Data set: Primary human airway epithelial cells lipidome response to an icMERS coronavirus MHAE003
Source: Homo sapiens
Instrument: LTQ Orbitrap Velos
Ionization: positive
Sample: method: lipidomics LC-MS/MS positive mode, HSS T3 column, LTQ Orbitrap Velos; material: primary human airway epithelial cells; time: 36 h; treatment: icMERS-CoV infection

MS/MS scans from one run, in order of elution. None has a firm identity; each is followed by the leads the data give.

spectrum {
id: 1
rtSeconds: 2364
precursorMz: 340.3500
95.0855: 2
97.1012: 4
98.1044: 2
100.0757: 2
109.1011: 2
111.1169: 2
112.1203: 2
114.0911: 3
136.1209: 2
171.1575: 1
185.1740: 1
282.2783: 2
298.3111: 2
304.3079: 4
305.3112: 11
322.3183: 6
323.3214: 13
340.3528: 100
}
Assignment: By mass alone: 111.1169 C8H15+, 109.1011 C8H13+, 97.1012 C7H13+, 95.0855 C7H11+.

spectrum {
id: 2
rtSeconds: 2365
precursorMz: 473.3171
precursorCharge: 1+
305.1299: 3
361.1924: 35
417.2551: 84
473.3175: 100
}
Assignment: Ion C29H46O3P+, likely [M+H]+ of C29H45O3P; structure open. Class: Benzene and substituted derivatives.
Assigned peaks: 473.3175 C29H46O3P+ precursor; 417.2551 C25H38O3P+; 361.1924 C21H30O3P+
Chance of each structure for C29H45O3P [M+H]+: 0.30 CC(C)(C)c1ccc(OP(C)(=O)Oc2ccc(C(C)(C)C)cc2C(C)(C)C)c(C(C)(C)C)c1; 0.11 bis(2,4-ditert-butylphenyl) methyl phosphite, COP(Oc1ccc(C(C)(C)C)cc1C(C)(C)C)Oc1ccc(C(C)(C)C)cc1C(C)(C)C; 0.04 Cc1cc(C(C)(C)C)c(OP(O)Oc2ccc(C(C)(C)C)cc2C(C)(C)C)c(C(C)(C)C)c1; 0.03 Cc1cc(C(C)(C)C)cc(C(C)(C)C)c1OP(O)Oc1ccc(C(C)(C)C)cc1C(C)(C)C; 0.52 something else

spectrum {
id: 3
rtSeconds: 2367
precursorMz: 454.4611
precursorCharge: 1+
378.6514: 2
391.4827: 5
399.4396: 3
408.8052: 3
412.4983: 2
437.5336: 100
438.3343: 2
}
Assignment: Ion formula probably C29H60NO2+. Some main peaks are unassigned, so the spectrum may be mixed.

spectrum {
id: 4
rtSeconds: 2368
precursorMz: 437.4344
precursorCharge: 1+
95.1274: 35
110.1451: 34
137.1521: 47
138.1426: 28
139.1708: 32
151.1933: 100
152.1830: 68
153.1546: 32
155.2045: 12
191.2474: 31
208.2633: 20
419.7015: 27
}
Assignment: Ion formula probably C29H57O2+. This scan alone may not settle the call. Some main peaks are unassigned, so the spectrum may be mixed.

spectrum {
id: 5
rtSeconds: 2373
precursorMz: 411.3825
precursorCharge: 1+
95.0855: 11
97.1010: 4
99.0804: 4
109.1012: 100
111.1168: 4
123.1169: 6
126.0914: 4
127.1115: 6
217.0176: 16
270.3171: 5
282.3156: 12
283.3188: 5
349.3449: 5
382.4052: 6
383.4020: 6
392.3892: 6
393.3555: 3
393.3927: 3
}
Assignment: Ion C26H51O3+, likely [M+H]+ of C26H50O3; structure open.
Assigned peaks: 349.3449 C24H45O+; 127.1115 C8H15O+; 123.1169 C9H15+; 109.1012 C8H13+; 99.0804 C6H11O+; 97.1010 C7H13+; 95.0855 C7H11+

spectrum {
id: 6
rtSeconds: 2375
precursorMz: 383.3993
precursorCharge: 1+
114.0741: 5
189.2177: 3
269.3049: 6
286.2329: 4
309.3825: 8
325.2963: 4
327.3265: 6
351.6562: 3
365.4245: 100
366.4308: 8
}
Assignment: Ion formula C24H51N2O+; adduct and structure open. This scan alone may not settle the call. Some main peaks are unassigned, so the spectrum may be mixed.

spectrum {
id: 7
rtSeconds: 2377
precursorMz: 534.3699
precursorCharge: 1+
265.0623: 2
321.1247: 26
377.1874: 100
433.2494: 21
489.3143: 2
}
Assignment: Ranked ion formulas (unconfirmed): C31H53NO4P+ (100% of fragment height).

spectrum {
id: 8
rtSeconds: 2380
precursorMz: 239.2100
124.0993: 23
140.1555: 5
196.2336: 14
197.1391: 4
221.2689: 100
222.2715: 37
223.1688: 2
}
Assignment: Ion formula C14H27N2O+; adduct and structure open. This scan alone may not settle the call. Some main peaks are unassigned, so the spectrum may be mixed.

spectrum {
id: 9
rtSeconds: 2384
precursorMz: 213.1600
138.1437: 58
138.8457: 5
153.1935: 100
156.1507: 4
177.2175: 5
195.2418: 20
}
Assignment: Ion formula probably C11H21N2O2+. This scan alone may not settle the call. Some main peaks are unassigned, so the spectrum may be mixed.

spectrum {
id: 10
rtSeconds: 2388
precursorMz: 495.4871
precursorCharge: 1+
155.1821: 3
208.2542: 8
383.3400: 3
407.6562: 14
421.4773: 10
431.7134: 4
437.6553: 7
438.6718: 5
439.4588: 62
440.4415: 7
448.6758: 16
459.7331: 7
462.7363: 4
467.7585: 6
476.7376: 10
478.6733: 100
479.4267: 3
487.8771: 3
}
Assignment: Ion formula C31H63N2O2+; adduct and structure open. This scan alone may not settle the call.

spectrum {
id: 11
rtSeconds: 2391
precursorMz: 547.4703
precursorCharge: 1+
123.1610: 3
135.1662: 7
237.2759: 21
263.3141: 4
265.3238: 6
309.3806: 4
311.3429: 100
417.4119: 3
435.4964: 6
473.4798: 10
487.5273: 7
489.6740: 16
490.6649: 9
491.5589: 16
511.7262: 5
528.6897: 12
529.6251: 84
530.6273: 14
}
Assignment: Ion formula C35H63O4+; adduct and structure open. This scan alone may not settle the call. Some main peaks are unassigned, so the spectrum may be mixed.

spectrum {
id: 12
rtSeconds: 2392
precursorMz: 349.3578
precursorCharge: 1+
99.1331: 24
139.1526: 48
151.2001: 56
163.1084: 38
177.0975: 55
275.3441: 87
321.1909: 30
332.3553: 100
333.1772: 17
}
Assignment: Ion formula probably C23H45N2+. This scan alone may not settle the call. Some main peaks are unassigned, so the spectrum may be mixed.

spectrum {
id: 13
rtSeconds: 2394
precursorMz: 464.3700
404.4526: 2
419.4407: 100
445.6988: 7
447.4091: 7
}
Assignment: Ion formula probably C28H50NO4+. This scan alone may not settle the call. Some main peaks are unassigned, so the spectrum may be mixed.

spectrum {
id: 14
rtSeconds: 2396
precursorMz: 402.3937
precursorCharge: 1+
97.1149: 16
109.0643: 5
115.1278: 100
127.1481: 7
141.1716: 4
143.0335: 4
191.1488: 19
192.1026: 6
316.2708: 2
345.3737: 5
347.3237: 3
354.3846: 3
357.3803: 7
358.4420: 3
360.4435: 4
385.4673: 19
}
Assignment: Ion formula probably C24H52NO3+. This scan alone may not settle the call. Some main peaks are unassigned, so the spectrum may be mixed.

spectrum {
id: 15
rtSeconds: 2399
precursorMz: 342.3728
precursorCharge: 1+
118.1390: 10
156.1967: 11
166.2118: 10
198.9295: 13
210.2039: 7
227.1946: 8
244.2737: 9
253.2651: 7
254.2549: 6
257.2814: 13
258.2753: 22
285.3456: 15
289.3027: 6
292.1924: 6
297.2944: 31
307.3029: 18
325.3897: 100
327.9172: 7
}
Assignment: Ion formula probably C22H48NO+. This scan alone may not settle the call. Some main peaks are unassigned, so the spectrum may be mixed.

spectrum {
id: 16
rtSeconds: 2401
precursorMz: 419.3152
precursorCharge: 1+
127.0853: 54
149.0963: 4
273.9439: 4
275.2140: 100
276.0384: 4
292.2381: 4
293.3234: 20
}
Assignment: Ion formula C26H43O4+; adduct and structure open. This scan alone may not settle the call. Some main peaks are unassigned, so the spectrum may be mixed.

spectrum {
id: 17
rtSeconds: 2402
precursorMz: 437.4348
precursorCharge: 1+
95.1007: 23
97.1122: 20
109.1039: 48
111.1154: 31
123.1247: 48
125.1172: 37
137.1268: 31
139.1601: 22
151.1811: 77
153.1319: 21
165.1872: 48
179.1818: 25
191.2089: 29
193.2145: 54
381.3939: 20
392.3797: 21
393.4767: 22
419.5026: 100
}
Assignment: Ion formula C29H57O2+; adduct and structure open. This scan alone may not settle the call. Some main peaks are unassigned, so the spectrum may be mixed.

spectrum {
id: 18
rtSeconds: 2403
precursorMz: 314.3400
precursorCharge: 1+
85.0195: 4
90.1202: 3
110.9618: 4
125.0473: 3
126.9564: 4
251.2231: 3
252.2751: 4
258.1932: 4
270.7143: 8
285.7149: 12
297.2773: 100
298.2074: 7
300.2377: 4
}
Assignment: Ion formula probably C20H44NO+. This scan alone may not settle the call. Some main peaks are unassigned, so the spectrum may be mixed.

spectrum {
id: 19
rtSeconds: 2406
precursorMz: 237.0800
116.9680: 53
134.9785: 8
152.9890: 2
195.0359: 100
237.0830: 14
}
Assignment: Probably not a sample metabolite as such: calcium adduct ion, CaC8H21O3S+.

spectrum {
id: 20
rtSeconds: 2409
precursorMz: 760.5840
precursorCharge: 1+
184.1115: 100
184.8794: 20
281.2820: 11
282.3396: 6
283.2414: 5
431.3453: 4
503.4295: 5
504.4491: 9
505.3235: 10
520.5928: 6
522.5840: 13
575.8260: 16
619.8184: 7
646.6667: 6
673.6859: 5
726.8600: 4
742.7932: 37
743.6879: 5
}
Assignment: Ion formula probably C42H83NO8P+. Class: Glycerophospholipids.
Assigned peaks: 283.2414 C21H31+; 281.2820 C19H37O+; 184.1115 C13H14N+

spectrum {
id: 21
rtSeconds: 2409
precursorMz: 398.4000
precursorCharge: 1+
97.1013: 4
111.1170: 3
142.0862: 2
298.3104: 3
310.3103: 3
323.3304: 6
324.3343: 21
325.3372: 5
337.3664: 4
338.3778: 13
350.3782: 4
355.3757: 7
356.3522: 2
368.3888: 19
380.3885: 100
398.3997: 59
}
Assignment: Ion C25H52NO2+, likely [M+H]+ of C25H51NO2; structure open.
Assigned peaks: 398.3997 C25H52NO2+ precursor; 380.3885 C25H50NO+; 368.3888 C24H50NO+; 350.3782 C24H48N+; 338.3778 C23H48N+; 323.3304 C22H43O+; 97.1013 C7H13+
Chance of each structure for C25H51NO2 [M+H]+: 0.35 N-(3-hydroxypropyl)docosanamide, CCCCCCCCCCCCCCCCCCCCCC(=O)NCCCO; 0.08 N-(2-hydroxypropyl)docosanamide, CCCCCCCCCCCCCCCCCCCCCC(=O)NCC(C)O; 0.57 something else

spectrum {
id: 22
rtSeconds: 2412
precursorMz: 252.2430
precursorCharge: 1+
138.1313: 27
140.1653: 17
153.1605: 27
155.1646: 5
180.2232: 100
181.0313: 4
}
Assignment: Ion formula C15H30N3+; adduct and structure open. This scan alone may not settle the call. Some main peaks are unassigned, so the spectrum may be mixed.

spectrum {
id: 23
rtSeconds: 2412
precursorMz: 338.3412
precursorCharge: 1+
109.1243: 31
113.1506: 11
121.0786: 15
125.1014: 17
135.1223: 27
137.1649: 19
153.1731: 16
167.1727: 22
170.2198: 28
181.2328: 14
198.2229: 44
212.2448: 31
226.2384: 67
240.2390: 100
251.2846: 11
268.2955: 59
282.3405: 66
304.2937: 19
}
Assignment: Ion formula C22H44NO+; adduct and structure open. This scan alone may not settle the call. Some main peaks are unassigned, so the spectrum may be mixed.

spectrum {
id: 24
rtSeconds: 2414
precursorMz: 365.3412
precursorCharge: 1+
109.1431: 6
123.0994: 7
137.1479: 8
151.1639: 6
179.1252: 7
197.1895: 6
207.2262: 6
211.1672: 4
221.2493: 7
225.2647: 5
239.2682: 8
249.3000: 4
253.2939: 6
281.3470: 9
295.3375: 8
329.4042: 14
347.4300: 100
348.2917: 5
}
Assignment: Ion formula C24H45O2+; adduct and structure open. This scan alone may not settle the call. Some main peaks are unassigned, so the spectrum may be mixed.

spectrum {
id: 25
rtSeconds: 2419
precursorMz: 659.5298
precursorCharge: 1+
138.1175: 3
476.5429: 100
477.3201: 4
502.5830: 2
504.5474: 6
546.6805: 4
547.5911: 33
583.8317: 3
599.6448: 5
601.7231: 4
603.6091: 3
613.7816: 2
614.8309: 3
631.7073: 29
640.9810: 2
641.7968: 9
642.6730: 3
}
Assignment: Reads as inorganic or metal-containing ion. This scan alone may not settle the call.
